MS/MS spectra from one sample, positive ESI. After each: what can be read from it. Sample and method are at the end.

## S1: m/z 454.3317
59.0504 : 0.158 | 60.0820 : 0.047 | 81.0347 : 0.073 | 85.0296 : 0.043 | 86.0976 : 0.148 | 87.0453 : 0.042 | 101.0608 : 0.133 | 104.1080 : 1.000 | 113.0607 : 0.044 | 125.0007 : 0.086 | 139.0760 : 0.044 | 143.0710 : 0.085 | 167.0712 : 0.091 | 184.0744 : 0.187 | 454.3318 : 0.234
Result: Probably LPC O-14:0, C22H48NO6P, as [M+H]+. Confidence 0.82. Eluted at 9.0 min.
Assigned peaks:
454.3318: precursor
184.0744: C5H15NO4P+
167.0712: C9H11O3+
143.0710: C7H11O3+
139.0760: C8H11O2+
125.0007: C2H6O4P+
113.0607: C6H9O2+
104.1080: C5H14NO+
101.0608: C5H9O2+
87.0453: C4H7O2+
86.0976: C5H12N+
85.0296: C4H5O2+
81.0347: C5H5O+
60.0820: C3H10N+
59.0504: C3H7O+

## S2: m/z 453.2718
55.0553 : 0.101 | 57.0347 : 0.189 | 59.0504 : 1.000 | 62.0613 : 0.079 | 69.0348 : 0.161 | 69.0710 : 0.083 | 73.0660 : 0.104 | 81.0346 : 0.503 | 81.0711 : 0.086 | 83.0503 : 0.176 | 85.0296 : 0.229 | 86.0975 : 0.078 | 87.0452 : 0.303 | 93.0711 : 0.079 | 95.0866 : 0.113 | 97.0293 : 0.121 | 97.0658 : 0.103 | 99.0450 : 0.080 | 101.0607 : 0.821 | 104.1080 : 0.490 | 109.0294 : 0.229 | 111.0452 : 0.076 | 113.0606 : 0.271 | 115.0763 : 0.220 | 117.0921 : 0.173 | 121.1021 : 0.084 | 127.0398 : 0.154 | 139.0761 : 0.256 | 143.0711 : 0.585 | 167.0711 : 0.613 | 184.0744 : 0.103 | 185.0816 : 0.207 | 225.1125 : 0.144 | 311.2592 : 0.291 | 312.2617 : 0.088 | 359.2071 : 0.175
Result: Likely formula C21H40O10 ([M+H]+, ion C21H41O10+). Confidence 0.75. Eluted at 9.1 min.
Assigned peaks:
359.2071: C18H31O7+ (C3H10O3 lost)
311.2592: C19H35O3+ (C2H6O7 lost)
225.1125: C12H17O4+
185.0816: C9H13O4+
184.0744: C9H12O4+•
167.0711: C9H11O3+
143.0711: C7H11O3+
139.0761: C8H11O2+
127.0398: C6H7O3+
117.0921: C6H13O2+
115.0763: C6H11O2+
113.0606: C6H9O2+
111.0452: C6H7O2+
109.0294: C6H5O2+
101.0607: C5H9O2+
99.0450: C5H7O2+
97.0658: C6H9O+
97.0293: C5H5O2+
95.0866: C7H11+
93.0711: C7H9+
87.0452: C4H7O2+
85.0296: C4H5O2+
83.0503: C5H7O+
81.0711: C6H9+
81.0346: C5H5O+
73.0660: C4H9O+
69.0710: C5H9+
69.0348: C4H5O+
59.0504: C3H7O+
57.0347: C3H5O+
55.0553: C4H7+

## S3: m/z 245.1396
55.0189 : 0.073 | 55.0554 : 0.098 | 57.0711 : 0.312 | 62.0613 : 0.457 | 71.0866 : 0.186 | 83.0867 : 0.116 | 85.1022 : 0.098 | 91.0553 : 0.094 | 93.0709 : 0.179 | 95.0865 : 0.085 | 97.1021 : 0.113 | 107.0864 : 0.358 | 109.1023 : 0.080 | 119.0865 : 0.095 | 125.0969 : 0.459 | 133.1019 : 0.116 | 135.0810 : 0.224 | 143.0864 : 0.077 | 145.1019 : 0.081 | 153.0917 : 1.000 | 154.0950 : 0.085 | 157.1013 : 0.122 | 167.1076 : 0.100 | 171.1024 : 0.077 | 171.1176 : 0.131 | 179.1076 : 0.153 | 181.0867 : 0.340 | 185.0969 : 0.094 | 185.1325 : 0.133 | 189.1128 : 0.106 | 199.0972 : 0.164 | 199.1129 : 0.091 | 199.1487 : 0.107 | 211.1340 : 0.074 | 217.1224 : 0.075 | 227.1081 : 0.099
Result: Likely formula C12H20O5 ([M+H]+, ion C12H21O5+). Confidence 0.90. Eluted at 9.1 min.
Assigned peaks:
199.0972: C10H15O4+ (C2H6O lost)
189.1128: C9H17O4+ (C3H4O lost)
181.0867: C10H13O3+ (C2H8O2 lost)
179.1076: C11H15O2+ (CH6O3 lost)
171.1024: C9H15O3+ (C3H6O2 lost)
167.1076: C10H15O2+ (C2H6O3 lost)
153.0917: C9H13O2+ (C3H8O3 lost)
145.1019: C11H13+ (CH8O5 lost)
143.0864: C11H11+ (CH10O5 lost)
125.0969: C8H13O+ (C4H8O4 lost)
119.0865: C9H11+ (C3H10O5 lost)
109.1023: C8H13+ (C4H8O5 lost)
107.0864: C8H11+ (C4H10O5 lost)
97.1021: C7H13+ (C5H8O5 lost)
95.0865: C7H11+ (C5H10O5 lost)
93.0709: C7H9+ (C5H12O5 lost)
91.0553: C7H7+ (C5H14O5 lost)
85.1022: C6H13+ (C6H8O5 lost)
83.0867: C6H11+ (C6H10O5 lost)
71.0866: C5H11+ (C7H10O5 lost)
57.0711: C4H9+ (C8H12O5 lost)
55.0554: C4H7+ (C8H14O5 lost)
55.0189: C3H3O+ (C9H18O4 lost)

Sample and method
Listed for the study as a whole: Synechococcus, environmental samples
Instrument: Q Exactive
Method: Pos mode, MS2
Project: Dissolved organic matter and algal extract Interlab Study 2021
Tags: Marine water, Phytoplankton
Accession: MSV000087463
